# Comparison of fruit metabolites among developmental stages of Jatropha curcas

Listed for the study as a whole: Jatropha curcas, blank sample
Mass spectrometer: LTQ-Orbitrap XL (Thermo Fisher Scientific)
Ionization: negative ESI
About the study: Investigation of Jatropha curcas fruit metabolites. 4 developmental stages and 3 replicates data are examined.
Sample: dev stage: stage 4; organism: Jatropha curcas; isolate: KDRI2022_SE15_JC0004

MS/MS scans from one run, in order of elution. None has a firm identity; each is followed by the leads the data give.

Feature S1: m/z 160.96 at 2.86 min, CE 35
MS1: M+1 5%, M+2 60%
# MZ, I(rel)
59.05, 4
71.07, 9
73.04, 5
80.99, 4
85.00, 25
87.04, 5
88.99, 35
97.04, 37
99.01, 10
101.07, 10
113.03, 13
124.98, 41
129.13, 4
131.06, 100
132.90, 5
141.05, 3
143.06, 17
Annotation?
Best ion formula, uncertain: C6H3Cl2O-. Possibly formed in the source.

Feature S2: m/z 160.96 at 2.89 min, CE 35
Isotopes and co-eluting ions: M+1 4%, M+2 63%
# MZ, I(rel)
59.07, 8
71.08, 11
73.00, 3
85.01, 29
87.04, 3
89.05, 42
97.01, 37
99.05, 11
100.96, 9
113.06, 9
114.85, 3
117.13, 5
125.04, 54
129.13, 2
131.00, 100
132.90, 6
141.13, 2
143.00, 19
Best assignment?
Best ion formula, uncertain: C6H3Cl2O-. Possibly formed in the source.

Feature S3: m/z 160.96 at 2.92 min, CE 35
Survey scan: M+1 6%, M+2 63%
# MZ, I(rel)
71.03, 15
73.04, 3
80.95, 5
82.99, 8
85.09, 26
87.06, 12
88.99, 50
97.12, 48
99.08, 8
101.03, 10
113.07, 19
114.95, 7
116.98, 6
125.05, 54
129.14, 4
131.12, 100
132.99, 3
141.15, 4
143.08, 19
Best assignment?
The ion is C6H3Cl2O-. Possibly formed in the source.

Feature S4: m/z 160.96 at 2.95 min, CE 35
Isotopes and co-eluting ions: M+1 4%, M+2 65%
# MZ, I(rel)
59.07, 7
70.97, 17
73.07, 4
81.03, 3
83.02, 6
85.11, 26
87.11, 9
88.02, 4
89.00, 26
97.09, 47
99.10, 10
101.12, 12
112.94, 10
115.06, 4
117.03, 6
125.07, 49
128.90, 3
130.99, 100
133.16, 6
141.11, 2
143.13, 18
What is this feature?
The ion is C6H3Cl2O-. Possibly formed in the source.

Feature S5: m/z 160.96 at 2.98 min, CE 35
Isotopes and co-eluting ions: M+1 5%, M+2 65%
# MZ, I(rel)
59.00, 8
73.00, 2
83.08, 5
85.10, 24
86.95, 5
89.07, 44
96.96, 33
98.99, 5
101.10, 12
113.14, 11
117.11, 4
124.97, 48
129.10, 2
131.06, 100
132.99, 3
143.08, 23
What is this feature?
The ion is C6H3Cl2O-. Possibly formed in the source.

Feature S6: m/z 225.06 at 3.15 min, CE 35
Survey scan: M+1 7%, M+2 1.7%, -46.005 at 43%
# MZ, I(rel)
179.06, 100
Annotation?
Best ion formula, uncertain: C7H13O8-. Another ion of the same compound would help confirm this.

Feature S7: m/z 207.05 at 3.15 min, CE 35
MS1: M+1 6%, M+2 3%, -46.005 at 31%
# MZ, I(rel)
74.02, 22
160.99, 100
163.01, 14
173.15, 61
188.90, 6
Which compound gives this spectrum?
Best ion formula, uncertain: C7H11O7-. A better scan would help confirm this.

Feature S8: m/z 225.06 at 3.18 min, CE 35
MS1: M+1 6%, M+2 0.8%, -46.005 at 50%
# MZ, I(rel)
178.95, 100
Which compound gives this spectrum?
Best ion formula, uncertain: C7H13O8-. Another ion of the same compound would help confirm this.

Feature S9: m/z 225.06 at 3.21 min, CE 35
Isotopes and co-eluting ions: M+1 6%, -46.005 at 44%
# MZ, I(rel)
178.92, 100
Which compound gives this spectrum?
Best ion formula, uncertain: C7H13O8-. Another ion of the same compound would help confirm this.

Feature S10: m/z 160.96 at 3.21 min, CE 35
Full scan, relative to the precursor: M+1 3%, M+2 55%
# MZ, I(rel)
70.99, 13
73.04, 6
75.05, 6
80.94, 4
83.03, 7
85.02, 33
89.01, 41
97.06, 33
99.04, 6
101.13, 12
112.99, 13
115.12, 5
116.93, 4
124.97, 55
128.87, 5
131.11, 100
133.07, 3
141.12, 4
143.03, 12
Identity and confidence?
Best ion formula, uncertain: C6H3Cl2O-. Possibly formed in the source.

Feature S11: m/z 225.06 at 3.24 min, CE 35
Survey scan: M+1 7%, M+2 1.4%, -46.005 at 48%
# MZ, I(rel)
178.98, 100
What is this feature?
Best ion formula, uncertain: C7H13O8-. Another ion of the same compound would help confirm this.

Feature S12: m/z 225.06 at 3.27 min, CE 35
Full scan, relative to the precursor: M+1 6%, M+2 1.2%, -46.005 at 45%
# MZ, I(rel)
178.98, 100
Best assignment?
Best ion formula, uncertain: C7H13O8-. Another ion of the same compound would help confirm this.

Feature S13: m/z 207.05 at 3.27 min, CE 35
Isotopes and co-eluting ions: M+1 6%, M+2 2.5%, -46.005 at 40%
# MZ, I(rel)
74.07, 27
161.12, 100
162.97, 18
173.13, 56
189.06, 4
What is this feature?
Best ion formula, uncertain: C7H11O7-. A better scan would help confirm this.

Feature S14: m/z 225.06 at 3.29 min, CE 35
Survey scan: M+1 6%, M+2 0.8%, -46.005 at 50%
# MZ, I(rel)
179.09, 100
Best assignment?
Best ion formula, uncertain: C7H13O8-. Another ion of the same compound would help confirm this.

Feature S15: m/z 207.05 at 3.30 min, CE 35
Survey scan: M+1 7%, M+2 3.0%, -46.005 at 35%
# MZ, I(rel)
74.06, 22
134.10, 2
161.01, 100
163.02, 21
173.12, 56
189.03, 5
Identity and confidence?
Best ion formula, uncertain: C7H11O7-. A better scan would help confirm this.

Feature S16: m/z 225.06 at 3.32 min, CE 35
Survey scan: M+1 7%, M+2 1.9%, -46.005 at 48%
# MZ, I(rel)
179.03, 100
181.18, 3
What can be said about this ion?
Best ion formula, uncertain: C7H13O8-. Another ion of the same compound would help confirm this.
